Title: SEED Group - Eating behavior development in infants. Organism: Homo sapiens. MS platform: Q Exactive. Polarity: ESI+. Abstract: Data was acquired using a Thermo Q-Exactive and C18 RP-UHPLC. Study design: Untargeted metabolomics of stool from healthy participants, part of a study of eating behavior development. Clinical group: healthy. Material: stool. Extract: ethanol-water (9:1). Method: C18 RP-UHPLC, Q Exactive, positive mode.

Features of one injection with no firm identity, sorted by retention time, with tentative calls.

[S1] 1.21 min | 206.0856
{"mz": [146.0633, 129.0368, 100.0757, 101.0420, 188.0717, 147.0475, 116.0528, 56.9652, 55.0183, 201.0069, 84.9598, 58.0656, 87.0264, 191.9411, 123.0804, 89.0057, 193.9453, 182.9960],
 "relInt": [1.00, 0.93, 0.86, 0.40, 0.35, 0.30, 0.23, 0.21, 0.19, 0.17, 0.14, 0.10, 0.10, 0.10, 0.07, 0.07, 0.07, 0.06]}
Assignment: C8H16NO3S+; most likely C8H15NO3S as [M+H]+. No structure assigned. Likely class: Carboxylic acids and derivatives. (p = 0.88).
Possible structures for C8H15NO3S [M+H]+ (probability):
3-[(2R)-2-acetamidopropyl]sulfanylpropanoic acid, CC(=O)NC(C)CSCCC(=O)O 0.12
3-(3-acetamidopropylsulfanyl)propanoic acid, CC(=O)NCCCSCCC(=O)O 0.08
something else 0.80
Annotated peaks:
55.0183: C3H3O+ loss of C5H13NO2S
58.0656: C3H8N+ loss of C5H8O3S
87.0264: C4H7S+ loss of C4H9NO3
89.0057: C3H5OS+ loss of C5H11NO2
100.0757: C5H10NO+ loss of C3H6O2S
101.0420: C5H9S+ loss of C3H7NO3
116.0528: C5H10NS+ loss of C3H6O3
123.0804: C8H11O+ loss of H5NO2S
129.0368: C6H9OS+ loss of C2H7NO2
146.0633: C6H12NOS+ loss of C2H4O2
147.0475: C6H11O2S+ loss of C2H5NO

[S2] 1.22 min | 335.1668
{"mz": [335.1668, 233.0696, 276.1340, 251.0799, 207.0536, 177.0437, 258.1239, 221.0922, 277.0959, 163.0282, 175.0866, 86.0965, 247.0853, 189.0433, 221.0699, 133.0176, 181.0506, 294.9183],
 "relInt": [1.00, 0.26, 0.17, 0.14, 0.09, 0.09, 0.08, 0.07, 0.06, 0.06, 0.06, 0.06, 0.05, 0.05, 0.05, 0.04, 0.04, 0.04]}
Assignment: Reads as calcium adduct ion (CaC13H31N2O3S+). (p = 0.54)

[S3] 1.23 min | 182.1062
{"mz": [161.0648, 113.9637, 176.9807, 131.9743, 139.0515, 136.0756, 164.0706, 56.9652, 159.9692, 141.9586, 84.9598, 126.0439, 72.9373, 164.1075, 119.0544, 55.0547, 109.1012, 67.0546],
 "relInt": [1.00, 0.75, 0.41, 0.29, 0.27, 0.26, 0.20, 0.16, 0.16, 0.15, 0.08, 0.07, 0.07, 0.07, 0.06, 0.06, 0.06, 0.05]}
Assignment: Fragments with one fitting formula: 109.1012 C8H13+. No formula scored well. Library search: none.

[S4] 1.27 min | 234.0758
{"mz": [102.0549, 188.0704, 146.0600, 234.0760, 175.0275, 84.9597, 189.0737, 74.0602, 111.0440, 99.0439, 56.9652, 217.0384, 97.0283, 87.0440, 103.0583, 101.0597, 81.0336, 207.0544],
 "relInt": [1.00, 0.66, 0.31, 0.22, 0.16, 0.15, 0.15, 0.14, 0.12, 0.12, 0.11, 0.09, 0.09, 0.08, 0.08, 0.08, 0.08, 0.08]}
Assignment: Ion formula probably C12H12NO4+. (p = 0.80).
Annotated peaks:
81.0336: C5H5O+ loss of C7H7NO3
87.0440: C4H7O2+ loss of C8H5NO2
97.0283: C5H5O2+ loss of C7H7NO2
99.0439: C5H7O2+ loss of C7H5NO2
102.0549: C4H8NO2+ loss of C8H4O2
111.0440: C6H7O2+ loss of C6H5NO2
146.0600: C9H8NO+ loss of C3H4O3
188.0704: C11H10NO2+ loss of CH2O2
234.0760: C12H12NO4+ (precursor)

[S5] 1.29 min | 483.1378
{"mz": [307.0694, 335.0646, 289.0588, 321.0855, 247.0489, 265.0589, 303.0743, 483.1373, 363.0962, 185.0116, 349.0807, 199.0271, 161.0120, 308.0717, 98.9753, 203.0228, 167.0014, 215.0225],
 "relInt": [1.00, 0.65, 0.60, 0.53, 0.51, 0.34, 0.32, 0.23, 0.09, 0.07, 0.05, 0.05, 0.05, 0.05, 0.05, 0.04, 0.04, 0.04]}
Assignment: Precursor loses C6H10O5 to 321.0855, C6H12O6 to 303.0743. No formula scored well. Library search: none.

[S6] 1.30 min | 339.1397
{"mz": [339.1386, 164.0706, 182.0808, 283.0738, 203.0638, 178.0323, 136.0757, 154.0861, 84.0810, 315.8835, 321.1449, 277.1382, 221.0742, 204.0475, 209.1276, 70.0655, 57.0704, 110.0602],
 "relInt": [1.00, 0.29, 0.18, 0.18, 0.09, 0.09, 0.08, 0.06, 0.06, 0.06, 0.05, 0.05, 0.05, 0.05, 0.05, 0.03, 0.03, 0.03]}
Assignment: Fragments with one fitting formula: 136.0757 C8H10NO+, 110.0602 C6H8NO+, 84.0810 C5H10N+, 70.0655 C4H8N+, 57.0704 C4H9+. No formula scored well. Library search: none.

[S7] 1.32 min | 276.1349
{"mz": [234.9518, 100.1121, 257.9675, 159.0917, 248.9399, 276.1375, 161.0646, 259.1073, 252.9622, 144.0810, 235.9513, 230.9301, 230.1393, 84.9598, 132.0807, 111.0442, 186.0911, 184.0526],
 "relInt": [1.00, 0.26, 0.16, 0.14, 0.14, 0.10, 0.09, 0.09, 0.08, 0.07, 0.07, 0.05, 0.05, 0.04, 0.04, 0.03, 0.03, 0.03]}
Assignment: The ion is C14H18N3O3+. A better scan would help confirm this. Some main peaks are unassigned, so the spectrum may be mixed.

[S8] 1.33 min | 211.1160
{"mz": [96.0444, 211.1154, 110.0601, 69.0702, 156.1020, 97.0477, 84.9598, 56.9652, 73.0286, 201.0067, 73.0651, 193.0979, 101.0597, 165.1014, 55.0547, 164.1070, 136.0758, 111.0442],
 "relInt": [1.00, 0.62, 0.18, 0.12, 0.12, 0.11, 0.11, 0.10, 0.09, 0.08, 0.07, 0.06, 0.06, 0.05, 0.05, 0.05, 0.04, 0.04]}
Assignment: Ion formula probably C11H16NO3+. The selected precursor is its M+1 isotope peak. (p = 0.52)

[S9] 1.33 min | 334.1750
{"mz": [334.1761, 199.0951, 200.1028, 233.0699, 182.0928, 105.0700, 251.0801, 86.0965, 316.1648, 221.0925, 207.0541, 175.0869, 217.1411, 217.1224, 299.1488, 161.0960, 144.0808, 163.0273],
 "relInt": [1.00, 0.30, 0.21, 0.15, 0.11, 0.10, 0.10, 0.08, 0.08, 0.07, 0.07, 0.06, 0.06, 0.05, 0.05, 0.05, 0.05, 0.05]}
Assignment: Ion formula probably C17H24N3O4+. A better scan would help confirm this. (p = 0.72).
Annotated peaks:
86.0965: C5H12N+
105.0700: C8H9+
144.0808: C10H10N+ loss of C7H14N2O4
161.0960: C11H13O+ loss of C6H11N3O3
163.0273: C8H5NO3+•
175.0869: C10H11N2O+ loss of C7H13NO3
182.0928: C8H12N3O2+ loss of C9H12O2
199.0951: C8H13N3O3+•
200.1028: C8H14N3O3+ loss of C9H10O
217.1224: C14H17O2+ loss of C3H7N3O2
221.0925: C11H13N2O3+ loss of C6H11NO
316.1648: C17H22N3O3+ loss of H2O
334.1761: C17H24N3O4+ (precursor)

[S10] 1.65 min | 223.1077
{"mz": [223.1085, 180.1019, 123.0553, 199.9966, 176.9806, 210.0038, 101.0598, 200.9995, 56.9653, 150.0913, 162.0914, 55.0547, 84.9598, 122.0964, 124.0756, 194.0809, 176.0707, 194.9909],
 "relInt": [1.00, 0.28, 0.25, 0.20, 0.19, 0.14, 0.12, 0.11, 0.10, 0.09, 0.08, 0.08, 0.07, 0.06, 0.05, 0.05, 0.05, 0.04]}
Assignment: Ion formula probably C11H15N2O3+. A better scan would help confirm this. (p = 0.65).
Annotated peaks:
55.0547: C4H7+ loss of C7H8N2O3
101.0598: C5H9O2+ loss of C6H6N2O
122.0964: C8H12N+ loss of C3H3NO3
123.0553: C6H7N2O+ loss of C5H8O2
124.0756: C7H10NO+ loss of C4H5NO2
150.0913: C9H12NO+ loss of C2H3NO2
162.0914: C10H12NO+ loss of CH3NO2
176.0707: C10H10NO2+ loss of CH5NO
180.1019: C10H14NO2+ loss of HNCO
194.0809: C10H12NO3+ loss of CH3N
223.1085: C11H15N2O3+ (precursor)

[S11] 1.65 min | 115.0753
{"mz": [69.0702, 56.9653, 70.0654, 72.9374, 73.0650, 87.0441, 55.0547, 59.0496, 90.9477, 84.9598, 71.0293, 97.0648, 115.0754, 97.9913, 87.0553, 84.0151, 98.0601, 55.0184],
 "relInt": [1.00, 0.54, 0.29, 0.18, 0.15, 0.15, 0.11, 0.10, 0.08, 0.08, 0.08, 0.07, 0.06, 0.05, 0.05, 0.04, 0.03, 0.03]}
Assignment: Precursor loses C2H4 to 87.0441, C2H2O to 73.0650, CH2O2 to 69.0702, C2H4O2 to 55.0547. Fragments with one fitting formula: 97.0648 C6H9O+, 87.0441 C4H7O2+, 73.0650 C4H9O+, 70.0654 C4H8N+, 69.0702 C5H9+, 59.0496 C3H7O+, 55.0547 C4H7+. No formula scored well. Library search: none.

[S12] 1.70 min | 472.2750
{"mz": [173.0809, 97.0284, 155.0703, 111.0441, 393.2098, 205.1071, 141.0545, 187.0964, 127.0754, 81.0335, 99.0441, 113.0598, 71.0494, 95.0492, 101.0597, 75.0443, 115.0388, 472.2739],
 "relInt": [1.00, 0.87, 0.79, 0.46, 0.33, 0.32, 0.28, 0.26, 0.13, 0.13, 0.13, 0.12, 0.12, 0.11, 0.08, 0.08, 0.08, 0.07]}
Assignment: [M+NH4]+ of C20H38O11; a weak lead is COCC1OC(OC2C(OC)OC(COC)C(OC)C2OC)C(OC)C(OC)C1OC or something close to it. (p = 0.51).
Possible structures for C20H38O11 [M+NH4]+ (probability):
COCC1OC(OC2(COC)OC(COC)C(OC)C2OC)C(OC)C(OC)C1OC 0.09
Methyl cellulose, COCC1OC(OC2C(COC)OC(OC)C(OC)C2OC)C(OC)C(OC)C1OC 0.09
COCC1OC(OC2C(OC)OC(COC)C(OC)C2OC)C(OC)C(OC)C1OC 0.04
COCC1OC(OCC2OC(COC)(OC)C(OC)C2OC)C(OC)C(OC)C1OC 0.03
something else 0.75
Annotated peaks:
71.0494: C4H7O+
75.0443: C3H7O2+
81.0335: C5H5O+
95.0492: C6H7O+
97.0284: C5H5O2+
99.0441: C5H7O2+
101.0597: C5H9O2+
111.0441: C6H7O2+
113.0598: C6H9O2+
115.0388: C5H7O3+
127.0754: C7H11O2+
141.0545: C7H9O3+
155.0703: C8H11O3+
173.0809: C8H13O4+
187.0964: C9H15O4+
205.1071: C9H17O5+
393.2098: C18H33O9+ loss of C2H9NO2
472.2739: C20H42NO11+ (precursor)

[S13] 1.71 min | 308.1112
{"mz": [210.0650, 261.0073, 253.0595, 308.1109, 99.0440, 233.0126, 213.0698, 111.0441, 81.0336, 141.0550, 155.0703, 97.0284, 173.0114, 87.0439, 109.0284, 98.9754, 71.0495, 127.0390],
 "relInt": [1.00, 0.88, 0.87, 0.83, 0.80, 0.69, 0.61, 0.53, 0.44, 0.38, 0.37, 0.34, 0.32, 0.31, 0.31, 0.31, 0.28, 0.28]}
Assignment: Fragments with one fitting formula: 155.0703 C8H11O3+, 141.0550 C7H9O3+, 127.0390 C6H7O3+, 111.0441 C6H7O2+, 87.0439 C4H7O2+, 81.0336 C5H5O+, 71.0495 C4H7O+. No formula scored well. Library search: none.

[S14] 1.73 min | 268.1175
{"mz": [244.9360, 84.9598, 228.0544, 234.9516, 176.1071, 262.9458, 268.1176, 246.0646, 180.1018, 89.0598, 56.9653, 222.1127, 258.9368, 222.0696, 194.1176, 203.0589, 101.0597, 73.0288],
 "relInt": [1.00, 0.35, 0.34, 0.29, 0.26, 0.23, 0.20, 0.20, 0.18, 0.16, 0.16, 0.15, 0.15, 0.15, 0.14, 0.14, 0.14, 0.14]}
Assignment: Ion formula probably C13H18NO5+. Some main peaks are unassigned, so the spectrum may be mixed.

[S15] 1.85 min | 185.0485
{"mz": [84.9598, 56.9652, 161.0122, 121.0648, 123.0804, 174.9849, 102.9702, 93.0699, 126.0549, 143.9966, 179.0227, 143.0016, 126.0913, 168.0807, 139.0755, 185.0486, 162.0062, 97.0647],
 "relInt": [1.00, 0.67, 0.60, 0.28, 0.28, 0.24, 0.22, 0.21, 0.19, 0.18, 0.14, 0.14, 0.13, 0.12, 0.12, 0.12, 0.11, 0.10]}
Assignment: Precursor loses C3H6 to 143.0016. Fragments with one fitting formula: 93.0699 C7H9+. No formula scored well. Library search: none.
